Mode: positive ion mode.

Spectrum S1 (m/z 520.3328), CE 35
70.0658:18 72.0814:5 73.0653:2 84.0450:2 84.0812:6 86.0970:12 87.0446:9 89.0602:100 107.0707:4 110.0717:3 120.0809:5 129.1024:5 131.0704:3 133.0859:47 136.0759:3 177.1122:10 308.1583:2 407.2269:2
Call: Best ion formula, uncertain: C22H50NO12+. (p = 0.79).
Fragment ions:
177.1122 C8H17O4+
133.0859 C6H13O3+
89.0602 C4H9O2+
87.0446 C4H7O2+

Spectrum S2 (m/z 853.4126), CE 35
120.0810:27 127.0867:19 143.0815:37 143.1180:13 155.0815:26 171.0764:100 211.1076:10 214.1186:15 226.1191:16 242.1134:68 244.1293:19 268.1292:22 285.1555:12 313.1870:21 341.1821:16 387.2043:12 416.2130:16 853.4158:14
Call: Small ions: 171.0764 C7H11N2O3+, 155.0815 C7H11N2O2+, 143.1180 C7H15N2O+, 143.0815 C6H11N2O2+, 127.0867 C6H11N2O+, 120.0810 C8H10N+. No confident formula. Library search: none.

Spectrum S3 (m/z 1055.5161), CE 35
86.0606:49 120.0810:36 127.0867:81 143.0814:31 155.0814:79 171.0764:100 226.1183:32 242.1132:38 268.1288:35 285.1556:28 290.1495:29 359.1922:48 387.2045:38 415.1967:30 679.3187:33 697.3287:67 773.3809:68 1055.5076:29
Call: Small ions: 171.0764 C7H11N2O3+, 155.0814 C7H11N2O2+, 143.0814 C6H11N2O2+, 127.0867 C6H11N2O+, 120.0810 C8H10N+, 86.0606 C4H8NO+. No confident formula. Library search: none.
